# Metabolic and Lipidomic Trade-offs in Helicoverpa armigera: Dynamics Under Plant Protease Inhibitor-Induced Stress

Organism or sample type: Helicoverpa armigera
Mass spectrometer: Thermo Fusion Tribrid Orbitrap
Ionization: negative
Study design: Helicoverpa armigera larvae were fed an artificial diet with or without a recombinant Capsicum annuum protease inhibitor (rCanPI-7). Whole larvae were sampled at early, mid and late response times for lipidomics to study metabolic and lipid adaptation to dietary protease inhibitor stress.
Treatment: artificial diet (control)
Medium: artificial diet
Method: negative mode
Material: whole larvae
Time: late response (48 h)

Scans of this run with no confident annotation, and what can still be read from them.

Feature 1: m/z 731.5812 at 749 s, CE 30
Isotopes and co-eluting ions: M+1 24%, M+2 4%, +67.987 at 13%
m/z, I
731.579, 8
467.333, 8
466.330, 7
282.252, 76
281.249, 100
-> Probably PE O-36:1, C41H82NO7P, as [M-H]-. The selected precursor is its M+1 isotope peak.

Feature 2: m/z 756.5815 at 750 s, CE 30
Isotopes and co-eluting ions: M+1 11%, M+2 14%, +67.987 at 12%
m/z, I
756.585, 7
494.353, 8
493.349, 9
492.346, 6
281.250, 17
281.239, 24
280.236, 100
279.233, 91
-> Ion formula probably C43H81NO7P-. The selected precursor is its M+2 isotope peak.

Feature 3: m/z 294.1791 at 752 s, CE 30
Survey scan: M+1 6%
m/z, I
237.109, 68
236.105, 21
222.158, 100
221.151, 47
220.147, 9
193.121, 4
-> Composition C17H25O4-; not identified further. The selected precursor is its M+1 isotope peak.

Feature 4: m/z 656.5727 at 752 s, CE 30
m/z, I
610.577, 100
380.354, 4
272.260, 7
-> Reads as inorganic or metal-containing ion. The spectrum may be mixed.

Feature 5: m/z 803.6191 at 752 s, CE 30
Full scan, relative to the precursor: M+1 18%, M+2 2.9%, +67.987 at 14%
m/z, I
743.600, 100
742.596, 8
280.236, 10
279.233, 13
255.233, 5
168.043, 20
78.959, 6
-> A weak lead: SM 38:2;O2, C43H85N2O6P, [M+HCOO]-. The selected precursor is its M+2 isotope peak.

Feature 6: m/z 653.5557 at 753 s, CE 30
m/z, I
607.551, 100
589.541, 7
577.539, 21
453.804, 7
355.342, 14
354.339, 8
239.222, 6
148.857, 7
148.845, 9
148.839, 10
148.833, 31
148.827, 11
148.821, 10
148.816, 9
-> Composition C39H74NO6-; not identified further. The selected precursor is its M+1 isotope peak.

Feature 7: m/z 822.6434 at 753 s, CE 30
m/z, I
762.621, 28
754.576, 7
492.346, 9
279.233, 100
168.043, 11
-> Probably SM 38:0;O3, C43H89N2O7P, as [M+HCOO]-. The selected precursor is its M+1 isotope peak. The spectrum may be mixed.

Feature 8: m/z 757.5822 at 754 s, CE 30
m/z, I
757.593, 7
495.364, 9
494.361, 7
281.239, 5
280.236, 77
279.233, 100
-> Ion formula probably C42H82N2O7P-. Another ion of the same compound would help confirm this. The spectrum may be mixed.
Annotated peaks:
m/z 757.593 precursor
m/z 494.361 C25H53NO6P-
m/z 279.233 C18H31O2-

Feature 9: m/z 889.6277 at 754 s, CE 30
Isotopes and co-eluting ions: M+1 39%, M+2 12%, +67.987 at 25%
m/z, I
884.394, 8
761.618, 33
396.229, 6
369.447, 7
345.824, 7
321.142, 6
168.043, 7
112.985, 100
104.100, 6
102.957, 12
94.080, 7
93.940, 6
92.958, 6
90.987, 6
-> Ion formula probably C45H91N2NaO11P-. Another ion of the same compound would help confirm this.
Annotated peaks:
m/z 112.985 C2H2NaO4-
m/z 102.957 HNaO3P-

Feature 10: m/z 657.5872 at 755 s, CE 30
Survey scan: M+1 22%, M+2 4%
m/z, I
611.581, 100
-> Composition C39H78NO6-; not identified further. The selected precursor is its M+1 isotope peak.

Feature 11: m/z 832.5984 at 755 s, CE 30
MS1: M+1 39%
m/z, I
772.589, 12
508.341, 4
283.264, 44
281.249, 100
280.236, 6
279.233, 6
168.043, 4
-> A weak lead: PC 36:2, C44H84NO8P, [M+HCOO]-. The selected precursor is its M+2 isotope peak.

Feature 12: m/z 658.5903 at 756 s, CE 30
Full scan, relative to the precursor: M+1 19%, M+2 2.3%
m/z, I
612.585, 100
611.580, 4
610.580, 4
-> Reads as inorganic or metal-containing ion.

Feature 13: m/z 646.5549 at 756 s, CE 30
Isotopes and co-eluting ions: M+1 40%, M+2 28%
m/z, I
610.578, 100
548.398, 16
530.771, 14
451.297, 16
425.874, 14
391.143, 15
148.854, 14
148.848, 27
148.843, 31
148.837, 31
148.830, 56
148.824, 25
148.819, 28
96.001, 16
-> Reads as inorganic or metal-containing ion.

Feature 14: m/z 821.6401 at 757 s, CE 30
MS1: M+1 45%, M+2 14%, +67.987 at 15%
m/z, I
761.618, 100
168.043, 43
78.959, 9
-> Probably SM 38:0;O3, C43H89N2O7P, as [M+HCOO]-.
Annotated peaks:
m/z 761.618 C42H86N2O7P- (C2H4O2 lost)
m/z 168.043 C4H11NO4P-
m/z 78.959 O3P-

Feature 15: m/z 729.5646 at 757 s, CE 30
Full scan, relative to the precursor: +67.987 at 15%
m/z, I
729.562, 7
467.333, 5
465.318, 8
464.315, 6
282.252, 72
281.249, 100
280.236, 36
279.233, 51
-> Probably PE O-36:2, C41H80NO7P, as [M-H]-. The selected precursor is its M+1 isotope peak.

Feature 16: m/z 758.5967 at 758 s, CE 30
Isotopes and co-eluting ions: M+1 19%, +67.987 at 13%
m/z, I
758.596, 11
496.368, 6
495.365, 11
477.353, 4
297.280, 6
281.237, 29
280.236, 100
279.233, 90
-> Ion formula probably C43H83NO7P-. The selected precursor is its M+2 isotope peak.

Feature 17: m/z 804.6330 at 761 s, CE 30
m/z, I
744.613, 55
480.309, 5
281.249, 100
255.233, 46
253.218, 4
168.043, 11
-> [M+HCOO]- of SM 38:1;O2, C43H87N2O6P. The selected precursor is its M+1 isotope peak. The spectrum may be mixed.

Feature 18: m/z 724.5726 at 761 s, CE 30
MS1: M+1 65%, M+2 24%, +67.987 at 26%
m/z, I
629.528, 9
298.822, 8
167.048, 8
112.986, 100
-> Ion formula probably C40H79NNaO8-. Another ion of the same compound would help confirm this.
Annotated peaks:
m/z 112.986 C2H2NaO4-

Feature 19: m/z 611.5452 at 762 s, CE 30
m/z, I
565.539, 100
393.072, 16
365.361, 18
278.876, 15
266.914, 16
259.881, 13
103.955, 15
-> Composition C37H72NO5-; not identified further. The selected precursor is its M+1 isotope peak.

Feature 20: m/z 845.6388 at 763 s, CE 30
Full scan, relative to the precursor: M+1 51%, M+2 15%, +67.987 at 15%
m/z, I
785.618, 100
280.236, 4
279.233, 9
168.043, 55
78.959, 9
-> A weak lead: SM 40:2;O3, C45H89N2O7P, [M+HCOO]-.
Annotated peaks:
m/z 785.618 C44H86N2O7P- (C2H4O2 lost)
m/z 279.233 C18H31O2-
m/z 168.043 C4H11NO4P-
m/z 78.959 O3P-

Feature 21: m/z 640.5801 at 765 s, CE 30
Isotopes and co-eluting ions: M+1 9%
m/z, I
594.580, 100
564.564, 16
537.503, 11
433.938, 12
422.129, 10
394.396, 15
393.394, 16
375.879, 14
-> Reads as inorganic or metal-containing ion.

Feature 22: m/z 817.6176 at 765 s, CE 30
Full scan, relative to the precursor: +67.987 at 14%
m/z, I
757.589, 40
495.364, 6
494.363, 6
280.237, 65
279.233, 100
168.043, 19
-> Probably PC O-36:2, C44H86NO7P, as [M+HCOO]-. The selected precursor is its M+1 isotope peak.

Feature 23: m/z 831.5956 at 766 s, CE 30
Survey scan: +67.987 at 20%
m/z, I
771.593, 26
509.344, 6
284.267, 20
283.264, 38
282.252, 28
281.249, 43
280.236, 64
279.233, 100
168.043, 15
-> Probably PC 36:2, C44H84NO8P, as [M+HCOO]-. The selected precursor is its M+1 isotope peak.

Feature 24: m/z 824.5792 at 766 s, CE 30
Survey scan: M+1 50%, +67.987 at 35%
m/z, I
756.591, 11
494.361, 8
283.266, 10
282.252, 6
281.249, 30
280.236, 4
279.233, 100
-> Probably PE O-38:2, C43H84NO7P, as [M-H+HCOONa]-. Another ion of the same compound would help confirm this.
Annotated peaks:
m/z 494.361 C25H53NO6P-
m/z 283.266 C18H35O2-
m/z 281.249 C18H33O2-
m/z 279.233 C18H31O2-

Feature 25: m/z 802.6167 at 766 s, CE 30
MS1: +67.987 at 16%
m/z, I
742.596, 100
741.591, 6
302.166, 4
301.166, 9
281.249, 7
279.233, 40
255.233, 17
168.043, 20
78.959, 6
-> [M+HCOO]- of SM 38:2;O2, C43H85N2O6P. The selected precursor is its M+1 isotope peak.

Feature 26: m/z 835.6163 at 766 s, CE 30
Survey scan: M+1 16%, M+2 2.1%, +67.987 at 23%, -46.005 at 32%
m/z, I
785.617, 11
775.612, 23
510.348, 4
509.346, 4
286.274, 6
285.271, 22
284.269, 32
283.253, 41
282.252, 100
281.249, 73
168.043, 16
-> Ion formula probably C44H88N2O10P-. Another ion of the same compound would help confirm this.
Annotated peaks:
m/z 281.249 C18H33O2-
m/z 168.043 C4H11NO4P-

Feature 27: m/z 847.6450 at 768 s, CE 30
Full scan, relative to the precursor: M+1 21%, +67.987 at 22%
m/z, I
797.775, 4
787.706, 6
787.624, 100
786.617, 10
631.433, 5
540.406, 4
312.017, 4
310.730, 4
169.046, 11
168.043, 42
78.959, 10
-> A weak lead: SM 40:2;O3, C45H89N2O7P, [M+HCOO]-. The selected precursor is its M+2 isotope peak.

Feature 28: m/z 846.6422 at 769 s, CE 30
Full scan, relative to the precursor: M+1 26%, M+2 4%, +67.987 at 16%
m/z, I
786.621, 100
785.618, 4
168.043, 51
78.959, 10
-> A weak lead: SM 40:2;O3, C45H89N2O7P, [M+HCOO]-. The selected precursor is its M+1 isotope peak.

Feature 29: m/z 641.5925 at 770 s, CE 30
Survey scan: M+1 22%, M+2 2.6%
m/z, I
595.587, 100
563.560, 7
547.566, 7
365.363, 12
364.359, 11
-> Reads as inorganic or metal-containing ion.
